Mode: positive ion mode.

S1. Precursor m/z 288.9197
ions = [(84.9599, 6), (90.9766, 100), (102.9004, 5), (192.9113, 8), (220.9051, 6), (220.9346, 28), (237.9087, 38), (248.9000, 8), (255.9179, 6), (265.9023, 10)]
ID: Likely inorganic or metal-containing ion. Eluted at 8 s.

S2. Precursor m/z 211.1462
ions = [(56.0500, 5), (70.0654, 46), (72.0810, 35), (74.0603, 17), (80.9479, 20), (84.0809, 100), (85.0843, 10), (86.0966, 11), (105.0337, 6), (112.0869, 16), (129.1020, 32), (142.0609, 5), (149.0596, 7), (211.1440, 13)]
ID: Low-mass fragments fit 86.0966 C5H12N+, 84.0809 C5H10N+, 74.0603 C3H8NO+, 72.0810 C4H10N+, 70.0654 C4H8N+, 56.0500 C3H6N+. Eluted at 13 s.

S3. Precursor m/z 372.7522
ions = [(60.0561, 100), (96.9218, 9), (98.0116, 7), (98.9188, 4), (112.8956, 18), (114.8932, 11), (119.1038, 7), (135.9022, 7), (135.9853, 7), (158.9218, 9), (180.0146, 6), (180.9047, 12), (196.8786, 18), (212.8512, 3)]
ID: Likely inorganic or metal-containing ion. Eluted at 17 s.

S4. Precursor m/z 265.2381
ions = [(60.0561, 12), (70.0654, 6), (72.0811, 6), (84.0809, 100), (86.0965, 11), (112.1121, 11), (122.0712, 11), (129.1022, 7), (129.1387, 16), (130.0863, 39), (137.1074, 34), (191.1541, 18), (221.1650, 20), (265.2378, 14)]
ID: Low-mass fragments fit 137.1074 C8H13N2+, 129.1387 C7H17N2+, 122.0712 C6H8N3+, 112.1121 C7H14N+, 86.0965 C5H12N+, 84.0809 C5H10N+, 72.0811 C4H10N+, 70.0654 C4H8N+. Eluted at 21 s.

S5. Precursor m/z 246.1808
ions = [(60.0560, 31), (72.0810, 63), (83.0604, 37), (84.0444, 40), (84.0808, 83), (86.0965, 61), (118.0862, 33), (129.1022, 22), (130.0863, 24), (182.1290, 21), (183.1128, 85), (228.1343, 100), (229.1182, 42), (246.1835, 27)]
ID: Likely formula C11H23N3O3 ([M+H]+, ion C11H24N3O3+). Eluted at 21 s.
Peak assignments: 72.0810 C4H10N+; 83.0604 C4H7N2+; 84.0444 C4H6NO+; 84.0808 C5H10N+; 86.0965 C5H12N+; 118.0862 C5H12NO2+; 129.1022 C6H13N2O+; 130.0863 C6H12NO2+; 182.1290 C9H16N3O+ loss of C2H8O2; 183.1128 C9H15N2O2+ loss of C2H9NO; 246.1835 C11H24N3O3+ (precursor)

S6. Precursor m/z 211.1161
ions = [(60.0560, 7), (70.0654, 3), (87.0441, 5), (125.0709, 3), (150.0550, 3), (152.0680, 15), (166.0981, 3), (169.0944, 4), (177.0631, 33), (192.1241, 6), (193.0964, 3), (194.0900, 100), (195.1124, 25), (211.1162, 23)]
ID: Formula candidates: C7H16N4NaO2+, score 0.39. Neutral losses: NH3 to 194.0900. Eluted at 22 s.

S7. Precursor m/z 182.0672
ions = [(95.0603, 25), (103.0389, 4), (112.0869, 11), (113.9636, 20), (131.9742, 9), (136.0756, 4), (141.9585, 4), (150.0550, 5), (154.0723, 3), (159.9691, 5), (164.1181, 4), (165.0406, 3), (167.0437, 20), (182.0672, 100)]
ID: Likely formula C6H7N5O2 ([M+H]+, ion C6H8N5O2+). Eluted at 25 s.

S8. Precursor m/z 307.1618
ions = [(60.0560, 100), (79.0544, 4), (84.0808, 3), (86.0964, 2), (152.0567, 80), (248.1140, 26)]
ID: Tentative composition C14H24N2NaO4+. This ion alone may not settle the call. Eluted at 37 s.
Peak assignments: 79.0544 C6H7+; 248.1140 C11H17N2NaO3+•

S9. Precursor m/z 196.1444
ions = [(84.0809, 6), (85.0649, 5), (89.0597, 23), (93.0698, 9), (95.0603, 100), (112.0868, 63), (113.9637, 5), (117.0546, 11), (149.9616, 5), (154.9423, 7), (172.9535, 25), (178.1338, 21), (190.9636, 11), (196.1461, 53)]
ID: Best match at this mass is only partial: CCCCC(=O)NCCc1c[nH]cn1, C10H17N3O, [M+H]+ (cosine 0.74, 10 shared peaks). Formula candidates: C10H18N3O+, score 0.84. The first would be C10H17N3O as [M+H]+. Under C10H18N3O+: peaks explained: 178.1338 C10H16N3+, 112.0868 C5H10N3+, 95.0603 C5H7N2+, 93.0698 C7H9+, 85.0649 C5H9O+, 84.0809 C5H10N+. Neutral losses: H2O to 178.1338. Eluted at 40 s.

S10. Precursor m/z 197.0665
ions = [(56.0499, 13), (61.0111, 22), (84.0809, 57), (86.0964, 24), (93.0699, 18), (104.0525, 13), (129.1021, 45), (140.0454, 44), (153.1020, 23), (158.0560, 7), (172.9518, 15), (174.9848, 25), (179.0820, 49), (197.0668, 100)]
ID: Composition C7H9N4O3+; not identified further. A better scan would help confirm this. Some main peaks are unassigned, so the spectrum may be mixed. Eluted at 46 s.

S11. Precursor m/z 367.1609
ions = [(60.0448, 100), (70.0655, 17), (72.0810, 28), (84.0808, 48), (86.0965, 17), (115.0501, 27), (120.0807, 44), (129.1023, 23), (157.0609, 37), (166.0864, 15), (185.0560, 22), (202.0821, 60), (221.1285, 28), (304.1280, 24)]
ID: [M+H]+ of C16H22N4O6; a weak lead is Ser-Asn-Phe, NC(=O)CC(NC(=O)C(N)CO)C(=O)NC(Cc1ccccc1)C(=O)O or something close to it. Eluted at 49 s.
Structure candidates for C16H22N4O6 [M+H]+, most likely first: Ser-Asn-Phe, NC(=O)CC(NC(=O)C(N)CO)C(=O)NC(Cc1ccccc1)C(=O)O: 0.54; Asn-Ser-Phe, NC(=O)CC(N)C(=O)NC(CO)C(=O)NC(Cc1ccccc1)C(=O)O: 0.04; not listed: 0.42
Peak assignments: 60.0448 C2H6NO+; 70.0655 C4H8N+; 72.0810 C4H10N+; 84.0808 C5H10N+; 86.0965 C5H12N+; 115.0501 C4H7N2O2+; 120.0807 C8H10N+; 129.1023 C6H13N2O+; 157.0609 C6H9N2O3+; 166.0864 C9H12NO2+; 185.0560 C7H9N2O4+; 202.0821 C7H12N3O4+; 221.1285 C12H17N2O2+; 304.1280 C15H18N3O4+ loss of CH5NO2

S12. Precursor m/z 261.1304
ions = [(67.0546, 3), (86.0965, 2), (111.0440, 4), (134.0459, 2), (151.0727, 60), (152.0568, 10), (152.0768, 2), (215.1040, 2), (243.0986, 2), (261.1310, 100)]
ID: [M+Na]+ of C10H22O6, probably pentaethylene glycol, OCCOCCOCCOCCOCCO. Class: Organooxygen compounds. This ion alone may not settle the call. Eluted at 49 s.
Peak assignments: 67.0546 C5H7+; 111.0440 C6H7O2+; 261.1310 C10H22NaO6+ (precursor)

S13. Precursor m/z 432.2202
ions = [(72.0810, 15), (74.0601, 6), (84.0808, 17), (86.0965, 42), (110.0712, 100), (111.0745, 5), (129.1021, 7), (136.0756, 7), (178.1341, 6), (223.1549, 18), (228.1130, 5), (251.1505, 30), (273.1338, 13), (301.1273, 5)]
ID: Low-mass fragments fit 136.0756 C8H10NO+, 129.1021 C6H13N2O+, 110.0712 C5H8N3+, 86.0965 C5H12N+, 84.0808 C5H10N+, 74.0601 C3H8NO+, 72.0810 C4H10N+. Eluted at 56 s.

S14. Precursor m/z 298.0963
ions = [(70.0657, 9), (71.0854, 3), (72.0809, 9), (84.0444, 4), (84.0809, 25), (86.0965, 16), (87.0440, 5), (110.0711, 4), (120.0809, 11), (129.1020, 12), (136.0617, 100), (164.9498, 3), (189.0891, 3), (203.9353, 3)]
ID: [M+H]+ of C11H15N5O3S, probably 5'-methylthioadenosine, CSCC1OC(n2cnc3c(N)ncnc32)C(O)C1O. Class: 5'-deoxyribonucleosides. Eluted at 60 s.
Structure candidates for C11H15N5O3S [M+H]+, most likely first: 5'-methylthioadenosine, CSCC1OC(n2cnc3c(N)ncnc32)C(O)C1O: 0.86; not listed: 0.14
Peak assignments: 70.0657 C4H8N+; 72.0809 C4H10N+; 84.0809 C5H10N+; 86.0965 C5H12N+; 87.0440 C4H7O2+; 120.0809 C8H10N+; 129.1020 C6H13N2O+; 136.0617 C5H6N5+ protonated adenine

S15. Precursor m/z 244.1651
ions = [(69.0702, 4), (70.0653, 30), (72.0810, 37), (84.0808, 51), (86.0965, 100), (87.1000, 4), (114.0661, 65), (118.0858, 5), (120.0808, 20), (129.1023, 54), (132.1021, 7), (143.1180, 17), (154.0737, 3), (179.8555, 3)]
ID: Likely formula C11H21N3O3 ([M+H]+, ion C11H22N3O3+). Class: Carboxylic acids and derivatives. Eluted at 63 s.
Peak assignments: 69.0702 C5H9+; 70.0653 C4H8N+; 72.0810 C4H10N+; 84.0808 C5H10N+; 86.0965 C5H12N+; 114.0661 C4H8N3O+; 118.0858 C5H12NO2+; 120.0808 C8H10N+; 129.1023 C6H13N2O+; 132.1021 C6H14NO2+; 143.1180 C7H15N2O+

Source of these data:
Source: Homo sapiens
Instrument: Q Exactive
Run details: material: stool; treatment: stored in buffer; method: C18 RP UHPLC positive, Q Exactive
Title: Neurogerm Core buffer-stored samples.
Repository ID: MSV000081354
